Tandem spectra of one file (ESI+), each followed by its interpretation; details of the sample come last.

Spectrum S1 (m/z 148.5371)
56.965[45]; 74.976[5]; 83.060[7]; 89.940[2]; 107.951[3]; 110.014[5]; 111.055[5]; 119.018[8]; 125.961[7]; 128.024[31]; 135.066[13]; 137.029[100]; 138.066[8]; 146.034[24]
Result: No confident formula. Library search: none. RT 5.2 min.

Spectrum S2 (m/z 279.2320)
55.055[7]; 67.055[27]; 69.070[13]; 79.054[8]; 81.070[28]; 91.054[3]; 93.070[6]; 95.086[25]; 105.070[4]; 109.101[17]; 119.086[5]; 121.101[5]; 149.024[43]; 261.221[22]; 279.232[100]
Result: Composition C18H31O2+; not identified further. Class: Fatty Acyls. Estimated probability 1.00. RT 16.3 min.
Peak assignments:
  55.055: C4H7+
  67.055: C5H7+
  69.070: C5H9+
  79.054: C6H7+
  81.070: C6H9+
  91.054: C7H7+
  93.070: C7H9+
  95.086: C7H11+
  105.070: C8H9+
  109.101: C8H13+
  119.086: C9H11+
  121.101: C9H13+
  261.221: C18H29O+
  279.232: precursor

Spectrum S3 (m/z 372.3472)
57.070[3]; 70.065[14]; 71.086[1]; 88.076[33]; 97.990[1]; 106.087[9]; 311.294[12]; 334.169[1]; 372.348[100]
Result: Ion C22H46NO3+, likely [M+H]+ of C22H45NO3; structure open. Estimated probability 0.89. RT 17.6 min.
Peak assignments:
  57.070: C4H9+
  70.065: C4H8N+
  71.086: C5H11+
  88.076: C4H10NO+
  106.087: C4H12NO2+
  311.294: C20H39O2+
  372.348: precursor
Possible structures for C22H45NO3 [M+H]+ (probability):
  N,N-bis(2-hydroxyethyl)octadecanamide, CCCCCCCCCCCCCCCCCC(=O)N(CCO)CCO 0.30
  2-(2-hydroxyethylamino)ethyl octadecanoate, CCCCCCCCCCCCCCCCCC(=O)OCCNCCO 0.07
  something else 0.63

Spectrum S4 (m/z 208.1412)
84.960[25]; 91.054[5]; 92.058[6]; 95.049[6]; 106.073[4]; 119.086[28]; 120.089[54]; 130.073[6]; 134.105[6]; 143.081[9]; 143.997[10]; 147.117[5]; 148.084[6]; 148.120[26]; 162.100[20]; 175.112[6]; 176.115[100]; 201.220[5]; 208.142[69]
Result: Composition C13H19O2+; not identified further. The selected precursor is its M+1 isotope peak. RT 17.9 min.

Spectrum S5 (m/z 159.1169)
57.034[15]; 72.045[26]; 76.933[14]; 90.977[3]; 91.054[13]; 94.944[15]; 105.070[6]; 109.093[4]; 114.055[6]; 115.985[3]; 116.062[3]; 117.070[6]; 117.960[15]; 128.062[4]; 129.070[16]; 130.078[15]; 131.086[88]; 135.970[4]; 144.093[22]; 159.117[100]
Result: Best ion formula, uncertain: C12H15+. Estimated probability 0.67. RT 18.9 min.
Peak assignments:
  91.054: C7H7+
  105.070: C8H9+
  117.070: C9H9+
  129.070: C10H9+
  130.078: C10H10+•
  131.086: C10H11+
  144.093: C11H12+•
  159.117: precursor

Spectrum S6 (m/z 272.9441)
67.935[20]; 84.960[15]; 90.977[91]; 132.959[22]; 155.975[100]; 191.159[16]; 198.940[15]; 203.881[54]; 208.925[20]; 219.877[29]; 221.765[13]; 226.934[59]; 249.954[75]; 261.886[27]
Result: Likely inorganic or metal-containing ion. Estimated probability 0.80. RT 22.8 min.

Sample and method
Species: Camellia sinensis
Mass spectrometer: Thermo Q-Exactive Focus
Study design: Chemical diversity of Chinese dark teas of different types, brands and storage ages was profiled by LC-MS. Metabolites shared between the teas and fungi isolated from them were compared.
Factory: China Tuhsu Yunnan Tea Imp.&Exp. Co. Ltd Kunming Tea Factory
Material: dark tea leaves
Time: 3 years storage
Treatment: Pu-erh tea
Study: 20211130 LC-MS dataFiles ChineseDarkTeas Fungi
Repository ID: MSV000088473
